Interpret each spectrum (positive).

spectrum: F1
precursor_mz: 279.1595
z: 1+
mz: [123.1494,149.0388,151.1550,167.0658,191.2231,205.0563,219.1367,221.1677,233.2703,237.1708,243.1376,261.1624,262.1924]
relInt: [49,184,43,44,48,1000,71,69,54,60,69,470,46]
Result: The ion is C16H23O4+. A better scan would help confirm this. Some main peaks are unassigned, so the spectrum may be mixed. RT 0.5 min.

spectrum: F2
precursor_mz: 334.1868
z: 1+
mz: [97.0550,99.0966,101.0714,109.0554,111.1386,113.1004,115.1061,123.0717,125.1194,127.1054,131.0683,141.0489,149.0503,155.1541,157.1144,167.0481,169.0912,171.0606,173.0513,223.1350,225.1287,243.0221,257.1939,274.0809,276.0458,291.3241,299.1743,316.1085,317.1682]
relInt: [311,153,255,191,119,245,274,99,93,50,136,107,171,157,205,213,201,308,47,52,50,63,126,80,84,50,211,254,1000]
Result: The ion is C15H28NO7+. A better scan would help confirm this. Some main peaks are unassigned, so the spectrum may be mixed. RT 2.0 min.

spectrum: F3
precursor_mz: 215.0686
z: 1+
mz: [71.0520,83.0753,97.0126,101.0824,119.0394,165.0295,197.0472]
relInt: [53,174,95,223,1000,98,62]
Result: Tentative composition C11H12NaO3+. A better scan would help confirm this. Some main peaks are unassigned, so the spectrum may be mixed. RT 2.4 min.

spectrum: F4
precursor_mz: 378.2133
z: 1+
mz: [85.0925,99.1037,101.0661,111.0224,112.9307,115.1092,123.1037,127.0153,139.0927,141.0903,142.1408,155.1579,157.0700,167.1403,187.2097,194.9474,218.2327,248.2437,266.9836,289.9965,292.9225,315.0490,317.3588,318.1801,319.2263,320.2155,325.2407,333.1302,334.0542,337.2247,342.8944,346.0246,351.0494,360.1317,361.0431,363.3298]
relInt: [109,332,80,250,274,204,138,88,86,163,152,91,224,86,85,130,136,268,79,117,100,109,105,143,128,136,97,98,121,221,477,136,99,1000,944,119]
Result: Tentative composition C17H32NO8+. A better scan would help confirm this. Some main peaks are unassigned, so the spectrum may be mixed. RT 0.6 min.

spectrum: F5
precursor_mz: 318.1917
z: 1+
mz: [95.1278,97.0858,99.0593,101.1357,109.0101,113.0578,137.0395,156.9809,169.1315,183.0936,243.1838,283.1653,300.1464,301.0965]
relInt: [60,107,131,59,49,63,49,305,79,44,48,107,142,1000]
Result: The ion is C15H28NO6+. A better scan would help confirm this. Some main peaks are unassigned, so the spectrum may be mixed. RT 0.2 min.

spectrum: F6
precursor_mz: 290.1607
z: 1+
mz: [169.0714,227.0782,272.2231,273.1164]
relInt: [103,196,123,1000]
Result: The ion is C13H24NO6+. A better scan would help confirm this. Some main peaks are unassigned, so the spectrum may be mixed. RT 0.4 min.

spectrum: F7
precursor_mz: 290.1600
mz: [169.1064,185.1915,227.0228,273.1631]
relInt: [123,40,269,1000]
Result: The ion is C13H24NO6+. A better scan would help confirm this. Some main peaks are unassigned, so the spectrum may be mixed. RT 1.9 min.

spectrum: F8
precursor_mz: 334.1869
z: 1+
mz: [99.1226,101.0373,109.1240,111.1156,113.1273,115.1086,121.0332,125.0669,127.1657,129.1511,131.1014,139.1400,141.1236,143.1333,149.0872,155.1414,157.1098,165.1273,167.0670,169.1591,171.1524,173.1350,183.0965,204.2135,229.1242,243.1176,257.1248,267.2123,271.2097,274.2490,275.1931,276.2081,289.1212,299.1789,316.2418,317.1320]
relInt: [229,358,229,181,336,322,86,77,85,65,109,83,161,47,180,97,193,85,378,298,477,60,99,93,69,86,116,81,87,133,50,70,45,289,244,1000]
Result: Fragments with one fitting formula: 169.1591 C11H21O+, 165.1273 C11H17O+. RT 1.1 min.

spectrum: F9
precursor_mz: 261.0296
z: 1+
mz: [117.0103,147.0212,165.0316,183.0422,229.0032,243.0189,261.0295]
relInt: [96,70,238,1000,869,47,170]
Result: Reads as metal adduct ion. RT 2.4 min.

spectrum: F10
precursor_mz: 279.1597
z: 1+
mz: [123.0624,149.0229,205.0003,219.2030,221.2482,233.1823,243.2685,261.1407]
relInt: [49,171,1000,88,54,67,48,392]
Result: Tentative composition C16H23O4+. Some main peaks are unassigned, so the spectrum may be mixed. RT 1.1 min.

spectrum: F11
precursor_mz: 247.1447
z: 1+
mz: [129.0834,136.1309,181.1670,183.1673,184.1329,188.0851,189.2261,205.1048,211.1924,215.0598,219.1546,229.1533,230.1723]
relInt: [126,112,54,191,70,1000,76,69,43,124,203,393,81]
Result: Tentative composition C14H19N2O2+. A better scan would help confirm this. Some main peaks are unassigned, so the spectrum may be mixed. RT 2.5 min.

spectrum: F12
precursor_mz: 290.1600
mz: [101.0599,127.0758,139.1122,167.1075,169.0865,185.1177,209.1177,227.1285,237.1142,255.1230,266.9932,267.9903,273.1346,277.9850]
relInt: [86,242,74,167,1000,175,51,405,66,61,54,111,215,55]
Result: Likely formula C13H20O6 ([M+NH4]+, ion C13H24NO6+). RT 1.0 min.
Assigned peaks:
273.1346 C13H21O6+ (loss of NH3)
255.1230 C13H19O5+ (loss of H2O + NH3)
227.1285 C12H19O4+ (loss of CH5NO2)
209.1177 C12H17O3+ (loss of CH7NO3)
185.1177 C10H17O3+ (loss of C3H7NO3)
169.0865 C9H13O3+ (loss of C4H11NO3)
167.1075 C10H15O2+ (loss of C3H9NO4)
139.1122 C9H15O+ (loss of C4H9NO5)
127.0758 C7H11O2+ (loss of C6H13NO4)
101.0599 C5H9O2+ (loss of C8H15NO4)
Structure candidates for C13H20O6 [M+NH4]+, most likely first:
6,8-dioxotridecanedioic acid, O=C(O)CCCCC(=O)CC(=O)CCCCC(=O)O, p=0.05
CCC1CC(=O)OC(C)CC(=O)OC(C)CC(=O)O1, p=0.03
CC(C)(CC(=O)CC(=O)CC(C)(C)C(=O)O)C(=O)O (in silico), p=0.03
other, p=0.89

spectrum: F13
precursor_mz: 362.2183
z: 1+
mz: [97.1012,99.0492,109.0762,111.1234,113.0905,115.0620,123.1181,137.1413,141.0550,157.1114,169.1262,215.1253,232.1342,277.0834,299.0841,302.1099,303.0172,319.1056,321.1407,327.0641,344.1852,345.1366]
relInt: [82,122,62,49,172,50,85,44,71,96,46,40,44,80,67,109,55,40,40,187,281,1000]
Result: Fragments with one fitting formula: 141.0550 C7H9O3+, 109.0762 C6H9N2+, 97.1012 C7H13+. RT 0.6 min.

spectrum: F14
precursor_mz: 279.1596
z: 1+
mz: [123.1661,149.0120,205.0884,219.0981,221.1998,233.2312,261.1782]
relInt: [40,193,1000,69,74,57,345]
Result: Tentative composition C16H23O4+. A better scan would help confirm this. Some main peaks are unassigned, so the spectrum may be mixed. RT 1.7 min.

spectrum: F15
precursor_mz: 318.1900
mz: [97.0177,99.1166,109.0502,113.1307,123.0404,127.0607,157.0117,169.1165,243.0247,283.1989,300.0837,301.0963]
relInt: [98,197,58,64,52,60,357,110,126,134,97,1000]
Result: Fragments with one fitting formula: 109.0502 C3H9O4+, 99.1166 C7H15+. RT 0.6 min.

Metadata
Organism: Homo sapiens
Instrument: LTQ Velos ETD
Study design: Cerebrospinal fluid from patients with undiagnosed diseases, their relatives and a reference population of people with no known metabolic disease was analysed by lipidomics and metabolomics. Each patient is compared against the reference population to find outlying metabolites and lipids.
Sample metadata: method: LC-MS/MS lipidomics, positive mode; material: cerebrospinal fluid; clinical group: reference population, no known metabolic disease
Study: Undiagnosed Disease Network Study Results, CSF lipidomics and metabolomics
